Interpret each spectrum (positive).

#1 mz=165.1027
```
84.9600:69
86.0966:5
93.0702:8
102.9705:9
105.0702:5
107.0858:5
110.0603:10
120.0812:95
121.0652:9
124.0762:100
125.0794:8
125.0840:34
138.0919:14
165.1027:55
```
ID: Best ion formula, uncertain: C9H13N2O+. Possibly formed in the source. (p = 0.84). Retention time: 2.3 min.
Peak formulas, by exact mass: 93.0702: C7H9+ loss of C2H4N2O; 105.0702: C8H9+ loss of CH4N2O; 107.0858: C8H11+ loss of CH2N2O; 110.0603: C6H8NO+ loss of C3H5N; 120.0812: C8H10N+ loss of CH3NO; 121.0652: C8H9O+ loss of CH4N2; 124.0762: C7H10NO+ loss of C2H3N; 138.0919: C8H12NO+ loss of HCN; 165.1027: C9H13N2O+ precursor

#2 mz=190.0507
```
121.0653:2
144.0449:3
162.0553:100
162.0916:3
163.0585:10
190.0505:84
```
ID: Tentatively Kynurenic acid, O=C(O)c1cc(=O)c2ccccc2[nH]1 or a related isomer (C10H7NO3, [M+H]+). Likely class: Quinolines and derivatives. (p = 0.54). Retention time: 3.0 min.
Peak formulas, by exact mass: 162.0553: C9H8NO2+ loss of CO; 190.0505: C10H8NO3+ precursor
Ranked candidates for C10H7NO3 [M+H]+: Kynurenic acid, O=C(O)c1cc(=O)c2ccccc2[nH]1: 0.27; 8-hydroxy-2-quinolinecarboxylic acid, O=C(O)c1ccc2cccc(O)c2n1: 0.05; something else: 0.68

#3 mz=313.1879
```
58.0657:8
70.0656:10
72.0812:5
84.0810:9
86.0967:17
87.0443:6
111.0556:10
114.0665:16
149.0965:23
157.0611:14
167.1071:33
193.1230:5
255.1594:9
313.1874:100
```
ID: Tentative formulas, best first: C14H25N4O4+ 0.88. If right, neutral C14H24N4O4, [M+H]+. Under C14H25N4O4+: assigned ions: 193.1230 C12H17O2+, 167.1071 C10H15O2+, 157.0611 C6H9N2O3+, 149.0965 C10H13O+, 114.0665 C4H8N3O+, 111.0556 C5H7N2O+, 87.0443 C4H7O2+, 86.0967 C5H12N+, 84.0810 C5H10N+, 72.0812 C4H10N+, 70.0656 C4H8N+, 58.0657 C3H8N+. Retention time: 2.2 min.

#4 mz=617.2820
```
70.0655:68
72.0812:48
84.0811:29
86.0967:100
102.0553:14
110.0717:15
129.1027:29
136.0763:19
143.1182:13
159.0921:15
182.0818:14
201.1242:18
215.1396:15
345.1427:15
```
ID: Low-mass fragments fit 159.0921 C10H11N2+, 143.1182 C7H15N2O+, 136.0763 C8H10NO+, 129.1027 C6H13N2O+, 110.0717 C5H8N3+, 102.0553 C4H8NO2+, 86.0967 C5H12N+, 84.0811 C5H10N+, 72.0812 C4H10N+, 70.0655 C4H8N+. Often a marker: 136.0763 (tyrosine immonium), 86.0967 (leucine or isoleucine immonium), 84.0811 (lysine or pipecolate immonium); isomers are possible. Retention time: 2.7 min.

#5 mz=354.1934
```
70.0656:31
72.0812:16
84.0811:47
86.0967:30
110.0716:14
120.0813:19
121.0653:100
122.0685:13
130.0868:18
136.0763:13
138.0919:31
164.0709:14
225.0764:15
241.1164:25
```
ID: Low-mass fragments fit 138.0919 C8H12NO+, 136.0763 C8H10NO+, 130.0868 C6H12NO2+, 121.0653 C8H9O+, 120.0813 C8H10N+, 110.0716 C5H8N3+, 86.0967 C5H12N+, 84.0811 C5H10N+, 72.0812 C4H10N+, 70.0656 C4H8N+. Often a marker: 120.0813 (phenylalanine immonium), 86.0967 (leucine or isoleucine immonium), 84.0811 (lysine or pipecolate immonium); isomers are possible. Tentative formulas, best first: C19H24N5O2+ 0.39. Retention time: 2.3 min.

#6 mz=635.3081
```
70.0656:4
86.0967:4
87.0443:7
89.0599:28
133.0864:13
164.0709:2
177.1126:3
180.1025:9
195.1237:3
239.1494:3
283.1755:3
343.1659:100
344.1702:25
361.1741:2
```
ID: Best ion formula, uncertain: C34H43N4O8+. This spectrum alone may not be enough to confirm it. (p = 0.74). Retention time: 3.2 min.
Peak formulas, by exact mass: 87.0443: C4H7O2+; 180.1025: C10H14NO2+; 343.1659: C19H23N2O4+

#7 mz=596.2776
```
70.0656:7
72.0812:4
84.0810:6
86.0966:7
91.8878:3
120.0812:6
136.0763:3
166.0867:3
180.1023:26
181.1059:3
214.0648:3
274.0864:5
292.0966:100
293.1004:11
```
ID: Low-mass fragments fit 120.0812 C8H10N+, 86.0966 C5H12N+, 84.0810 C5H10N+, 70.0656 C4H8N+. Retention time: 3.2 min.

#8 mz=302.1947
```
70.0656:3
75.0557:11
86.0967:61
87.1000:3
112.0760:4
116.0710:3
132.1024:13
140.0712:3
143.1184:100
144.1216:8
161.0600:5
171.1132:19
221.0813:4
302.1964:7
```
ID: Low-mass fragments fit 143.1184 C7H15N2O+, 132.1024 C6H14NO2+, 86.0967 C5H12N+, 75.0557 C2H7N2O+. Often a marker: 86.0967 (leucine or isoleucine immonium); isomers are possible. Retention time: 2.6 min.

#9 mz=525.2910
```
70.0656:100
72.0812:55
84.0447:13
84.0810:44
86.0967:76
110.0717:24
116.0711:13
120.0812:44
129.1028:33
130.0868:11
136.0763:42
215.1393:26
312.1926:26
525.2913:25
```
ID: Low-mass fragments fit 136.0763 C8H10NO+, 130.0868 C6H12NO2+, 129.1028 C6H13N2O+, 120.0812 C8H10N+, 116.0711 C5H10NO2+, 110.0717 C5H8N3+, 86.0967 C5H12N+, 84.0810 C5H10N+, 84.0447 C4H6NO+, 72.0812 C4H10N+, 70.0656 C4H8N+. Often a marker: 136.0763 (tyrosine immonium), 120.0812 (phenylalanine immonium), 110.0717 (histidine immonium); isomers are possible. Retention time: 2.7 min.

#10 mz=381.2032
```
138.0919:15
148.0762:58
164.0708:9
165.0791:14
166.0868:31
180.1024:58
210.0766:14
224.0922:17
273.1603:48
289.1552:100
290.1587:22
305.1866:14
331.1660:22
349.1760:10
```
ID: Likely metal adduct ion. (p = 0.58). Retention time: 3.4 min.

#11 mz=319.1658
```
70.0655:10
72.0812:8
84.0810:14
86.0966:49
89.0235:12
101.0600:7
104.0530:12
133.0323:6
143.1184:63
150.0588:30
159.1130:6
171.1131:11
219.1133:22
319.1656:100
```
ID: Best ion formula, uncertain: C17H23N2O4+. This spectrum alone may not be enough to confirm it. (p = 0.80). Retention time: 2.2 min.
Peak formulas, by exact mass: 70.0655: C4H8N+; 72.0812: C4H10N+; 84.0810: C5H10N+; 86.0966: C5H12N+; 89.0235: C3H5O3+; 101.0600: C5H9O2+; 143.1184: C7H15N2O+; 159.1130: C7H15N2O2+; 171.1131: C8H15N2O2+; 219.1133: C12H15N2O2+; 319.1656: C17H23N2O4+ precursor

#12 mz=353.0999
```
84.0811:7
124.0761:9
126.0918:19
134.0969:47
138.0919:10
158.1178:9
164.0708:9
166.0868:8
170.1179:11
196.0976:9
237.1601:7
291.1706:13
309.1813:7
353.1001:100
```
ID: Low-mass fragments fit 170.1179 C9H16NO2+, 166.0868 C9H12NO2+, 158.1178 C8H16NO2+, 138.0919 C8H12NO+, 134.0969 C9H12N+, 126.0918 C7H12NO+, 124.0761 C7H10NO+, 84.0811 C5H10N+. Often a marker: 84.0811 (lysine or pipecolate immonium); isomers are possible. Tentative formulas, best first: C16H21N2O3S2+ 0.17. Retention time: 3.0 min.

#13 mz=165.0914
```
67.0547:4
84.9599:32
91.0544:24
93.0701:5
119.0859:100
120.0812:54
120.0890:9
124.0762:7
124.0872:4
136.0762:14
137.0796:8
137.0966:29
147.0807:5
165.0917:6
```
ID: Losses from the precursor: CO to 137.0966, CH2O2 to 119.0859. Low-mass fragments fit 137.0966 C9H13O+, 136.0762 C8H10NO+, 124.0762 C7H10NO+, 120.0812 C8H10N+, 119.0859 C9H11+, 91.0544 C7H7+. Often a marker: 120.0812 (phenylalanine immonium), 91.0544 (benzyl or tropylium); isomers are possible. Retention time: 2.7 min.

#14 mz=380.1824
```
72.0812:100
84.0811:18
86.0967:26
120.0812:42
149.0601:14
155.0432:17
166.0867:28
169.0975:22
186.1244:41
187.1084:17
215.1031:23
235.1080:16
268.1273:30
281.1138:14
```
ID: Tentatively Asp-Val-Phe, CC(C)C(NC(=O)C(N)CC(=O)O)C(=O)NC(Cc1ccccc1)C(=O)O or a related isomer (C18H25N3O6, [M+H]+). Likely class: Polypeptides. (p = 0.52). Retention time: 2.5 min.
Peak formulas, by exact mass: 72.0812: C4H10N+; 84.0811: C5H10N+; 86.0967: C5H12N+; 120.0812: C8H10N+; 149.0601: C9H9O2+; 166.0867: C9H12NO2+; 169.0975: C8H13N2O2+; 186.1244: C8H16N3O2+; 187.1084: C8H15N2O3+; 215.1031: C9H15N2O4+; 235.1080: C12H15N2O3+; 281.1138: C13H17N2O5+ loss of C5H9NO
Ranked candidates for C18H25N3O6 [M+H]+: Val-Asp-Phe, CC(C)C(N)C(=O)NC(CC(=O)O)C(=O)NC(Cc1ccccc1)C(=O)O: 0.30; Asp-Val-Phe, CC(C)C(NC(=O)C(N)CC(=O)O)C(=O)NC(Cc1ccccc1)C(=O)O: 0.04; something else: 0.66

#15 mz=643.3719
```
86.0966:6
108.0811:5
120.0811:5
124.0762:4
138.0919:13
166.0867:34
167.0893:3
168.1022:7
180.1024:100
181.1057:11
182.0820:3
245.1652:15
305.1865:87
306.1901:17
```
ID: Low-mass fragments fit 138.0919 C8H12NO+, 86.0966 C5H12N+. Tentative formulas, best first: C34H51N4O8+ 0.11. Retention time: 3.1 min.

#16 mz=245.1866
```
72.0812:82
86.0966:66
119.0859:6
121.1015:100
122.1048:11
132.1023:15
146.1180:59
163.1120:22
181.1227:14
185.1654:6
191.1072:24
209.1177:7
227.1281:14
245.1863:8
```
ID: Tentatively Leucylleucine, CC(C)CC(N)C(=O)NC(CC(C)C)C(=O)O or a related isomer (C12H24N2O3, [M+H]+). Likely class: Carboxylic acids and derivatives. This scan alone may not settle the call. (p = 0.67). Retention time: 2.6 min.
Peak formulas, by exact mass: 72.0812: C4H10N+; 86.0966: C5H12N+; 119.0859: C9H11+; 121.1015: C9H13+; 132.1023: C6H14NO2+; 146.1180: C7H16NO2+ loss of C5H9NO; 163.1120: C11H15O+ loss of CH10N2O2; 181.1227: C11H17O2+ loss of CH8N2O; 185.1654: C10H21N2O+ loss of C2H4O2; 245.1863: C12H25N2O3+ precursor
Ranked candidates for C12H24N2O3 [M+H]+: Leucylleucine, CC(C)CC(N)C(=O)NC(CC(C)C)C(=O)O: 0.42; H-Leu-Ile-OH, CCC(C)C(NC(=O)C(N)CC(C)C)C(=O)O: 0.04; H-Ile-Leu-OH, CCC(C)C(N)C(=O)NC(CC(C)C)C(=O)O: 0.03; Isoleucylisoleucine, CCC(C)C(N)C(=O)NC(C(=O)O)C(C)CC: 0.03; something else: 0.48

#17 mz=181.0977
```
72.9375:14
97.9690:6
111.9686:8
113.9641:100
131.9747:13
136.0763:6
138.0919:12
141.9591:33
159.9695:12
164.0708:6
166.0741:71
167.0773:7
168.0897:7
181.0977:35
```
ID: Composition C9H13N2O2+; not identified further. This scan alone may not settle the call. Much of the strong signal is not assigned to this ion. Retention time: 2.2 min.

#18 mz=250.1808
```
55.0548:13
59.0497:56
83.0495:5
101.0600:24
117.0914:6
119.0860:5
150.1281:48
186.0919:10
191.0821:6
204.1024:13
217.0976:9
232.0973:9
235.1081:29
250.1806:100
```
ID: Composition C15H24NO2+; not identified further. This scan alone may not settle the call. (p = 0.96). Retention time: 2.7 min.
Peak formulas, by exact mass: 55.0548: C4H7+; 59.0497: C3H7O+; 83.0495: C5H7O+; 101.0600: C5H9O2+; 117.0914: C6H13O2+; 119.0860: C9H11+; 150.1281: C10H16N+; 250.1806: C15H24NO2+ precursor

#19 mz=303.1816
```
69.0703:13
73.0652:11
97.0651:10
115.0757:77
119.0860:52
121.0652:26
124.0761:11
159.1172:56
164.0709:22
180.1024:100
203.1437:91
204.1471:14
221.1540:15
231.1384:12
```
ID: Low-mass fragments fit 159.1172 C12H15+, 124.0761 C7H10NO+, 119.0860 C9H11+, 115.0757 C6H11O2+, 97.0651 C6H9O+, 73.0652 C4H9O+, 69.0703 C5H9+. Tentative formulas, best first: C16H23N4O2+ 0.26. Retention time: 2.8 min.

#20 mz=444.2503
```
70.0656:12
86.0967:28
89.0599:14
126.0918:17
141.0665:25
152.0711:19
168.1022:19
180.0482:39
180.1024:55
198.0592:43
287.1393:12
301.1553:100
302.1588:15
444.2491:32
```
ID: Low-mass fragments fit 152.0711 C8H10NO2+, 141.0665 C6H9N2O2+, 126.0918 C7H12NO+, 89.0599 C4H9O2+, 86.0967 C5H12N+, 70.0656 C4H8N+. Often a marker: 86.0967 (leucine or isoleucine immonium); isomers are possible. Retention time: 3.1 min.

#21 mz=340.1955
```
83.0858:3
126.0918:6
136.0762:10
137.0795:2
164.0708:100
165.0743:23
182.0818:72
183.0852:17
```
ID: Low-mass fragments fit 136.0762 C8H10NO+, 126.0918 C7H12NO+. Tentative formulas, best first: C18H30NO3S+ 0.17. Retention time: 3.1 min.

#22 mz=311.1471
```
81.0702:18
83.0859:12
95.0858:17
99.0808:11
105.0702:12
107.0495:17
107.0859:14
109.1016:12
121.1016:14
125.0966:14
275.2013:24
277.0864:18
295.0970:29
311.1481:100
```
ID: Best ion formula, uncertain: C14H24NaO6+. (p = 0.56). Retention time: 3.3 min.
Peak formulas, by exact mass: 81.0702: C6H9+; 83.0859: C6H11+; 95.0858: C7H11+; 99.0808: C6H11O+; 105.0702: C8H9+; 107.0495: C7H7O+; 107.0859: C8H11+; 109.1016: C8H13+; 121.1016: C9H13+; 125.0966: C8H13O+; 311.1481: C14H24NaO6+ precursor
Ranked candidates for C14H24O6 [M+Na]+: 3,10-dihydroxy-4,9-dimethyldodec-6-enedioic acid, CC(CC=CCC(C)C(O)CC(=O)O)C(O)CC(=O)O: 0.11; something else: 0.89

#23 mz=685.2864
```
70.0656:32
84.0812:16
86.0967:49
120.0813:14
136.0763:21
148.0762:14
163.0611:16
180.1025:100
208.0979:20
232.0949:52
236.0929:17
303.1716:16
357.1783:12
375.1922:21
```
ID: Best ion formula, uncertain: C35H42N4NaO9+. Another ion of the same compound would help confirm this. (p = 0.71). Retention time: 3.4 min.
Peak formulas, by exact mass: 70.0656: C4H8N+; 84.0812: C5H10N+; 86.0967: C5H12N+; 120.0813: C8H10N+; 136.0763: C8H10NO+; 148.0762: C9H10NO+; 180.1025: C10H14NO2+; 208.0979: C11H14NO3+; 232.0949: C11H15NNaO3+; 236.0929: C12H14NO4+; 303.1716: C17H23N2O3+; 357.1783: C15H25N4O6+; 375.1922: C20H27N2O5+

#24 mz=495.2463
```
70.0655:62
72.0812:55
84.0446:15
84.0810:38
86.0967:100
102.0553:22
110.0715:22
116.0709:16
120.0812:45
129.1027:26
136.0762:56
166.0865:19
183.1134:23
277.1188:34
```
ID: C23H35N4O8+; most likely C23H34N4O8 as [M+H]+. No structure assigned. (p = 0.79). Retention time: 2.4 min.
Peak formulas, by exact mass: 70.0655: C4H8N+; 72.0812: C4H10N+; 84.0446: C4H6NO+; 84.0810: C5H10N+; 86.0967: C5H12N+; 102.0553: C4H8NO2+; 110.0715: C5H8N3+; 116.0709: C5H10NO2+; 120.0812: C8H10N+; 129.1027: C6H13N2O+; 136.0762: C8H10NO+; 166.0865: C9H12NO2+; 183.1134: C9H15N2O2+; 277.1188: C14H17N2O4+
Ranked candidates for C23H34N4O8 [M+H]+: CC(C)C(N)C(=O)NC(C(=O)NC(CCC(=O)O)C(=O)NC(Cc1ccccc1)C(=O)O)C(C)O (in silico): 0.10; something else: 0.90

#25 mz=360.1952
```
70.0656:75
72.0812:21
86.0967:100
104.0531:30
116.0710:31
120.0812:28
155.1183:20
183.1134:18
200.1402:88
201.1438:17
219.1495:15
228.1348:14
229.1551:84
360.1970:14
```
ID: Tentatively Met-Pro-Ile, CCC(C)C(NC(=O)C1CCCN1C(=O)C(N)CCSC)C(=O)O or a related isomer (C16H29N3O4S, [M+H]+). (p = 0.51). Retention time: 2.4 min.
Peak formulas, by exact mass: 70.0656: C4H8N+; 72.0812: C4H10N+; 86.0967: C5H12N+; 104.0531: C4H10NS+; 116.0710: C5H10NO2+; 120.0812: C8H10N+; 155.1183: C8H15N2O+; 183.1134: C9H15N2O2+; 200.1402: C9H18N3O2+; 219.1495: C13H19N2O+; 228.1348: C10H18N3O3+; 229.1551: C11H21N2O3+; 360.1970: C16H30N3O4S+ precursor
Ranked candidates for C16H29N3O4S [M+H]+: Met-Pro-Ile, CCC(C)C(NC(=O)C1CCCN1C(=O)C(N)CCSC)C(=O)O: 0.23; something else: 0.77

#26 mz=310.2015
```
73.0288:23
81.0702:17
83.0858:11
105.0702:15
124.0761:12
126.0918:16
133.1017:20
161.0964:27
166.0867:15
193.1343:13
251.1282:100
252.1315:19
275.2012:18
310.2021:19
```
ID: Best ion formula, uncertain: C17H28NO4+. (p = 0.89). Retention time: 3.1 min.
Peak formulas, by exact mass: 73.0288: C3H5O2+; 81.0702: C6H9+; 83.0858: C6H11+; 105.0702: C8H9+; 124.0761: C7H10NO+; 126.0918: C7H12NO+; 133.1017: C10H13+; 161.0964: C11H13O+; 166.0867: C9H12NO2+; 251.1282: C14H19O4+ loss of C3H9N; 310.2021: C17H28NO4+ precursor

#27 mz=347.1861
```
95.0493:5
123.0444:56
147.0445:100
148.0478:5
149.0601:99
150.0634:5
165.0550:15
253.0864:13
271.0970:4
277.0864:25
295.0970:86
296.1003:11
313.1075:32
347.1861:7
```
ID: Best ion formula, uncertain: C20H27O5+. (p = 0.63). Retention time: 3.0 min.
Peak formulas, by exact mass: 95.0493: C6H7O+; 123.0444: C7H7O2+; 147.0445: C9H7O2+; 149.0601: C9H9O2+; 165.0550: C9H9O3+; 347.1861: C20H27O5+ precursor

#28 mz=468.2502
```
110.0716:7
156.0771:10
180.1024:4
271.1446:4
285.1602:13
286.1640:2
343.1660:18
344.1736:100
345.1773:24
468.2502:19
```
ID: Best ion formula, uncertain: C26H34N3O5+. Possibly formed in the source. (p = 0.89). Retention time: 3.2 min.
Peak formulas, by exact mass: 110.0716: C5H8N3+; 156.0771: C6H10N3O2+; 271.1446: C16H19N2O2+; 285.1602: C17H21N2O2+; 343.1660: C19H23N2O4+; 344.1736: C19H24N2O4+•; 468.2502: C26H34N3O5+ precursor

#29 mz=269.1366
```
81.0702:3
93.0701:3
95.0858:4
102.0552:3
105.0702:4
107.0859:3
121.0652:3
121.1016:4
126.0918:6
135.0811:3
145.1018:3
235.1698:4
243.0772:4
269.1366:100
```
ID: Composition C12H22NaO5+; not identified further. Another ion of the same compound would help confirm this. (p = 0.98). Retention time: 3.2 min.
Peak formulas, by exact mass: 81.0702: C6H9+; 93.0701: C7H9+; 95.0858: C7H11+; 105.0702: C8H9+; 107.0859: C8H11+; 121.0652: C8H9O+; 121.1016: C9H13+; 135.0811: C9H11O+; 145.1018: C11H13+; 269.1366: C12H22NaO5+ precursor

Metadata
Sample origin: Homo sapiens
Instrument: Q Exactive
This injection: method: Q Exactive, C18 reverse phase, positive mode; material form: lyophilized; extract: methanol-water (1:1); treatment: omnivore diet; material: feces
Study: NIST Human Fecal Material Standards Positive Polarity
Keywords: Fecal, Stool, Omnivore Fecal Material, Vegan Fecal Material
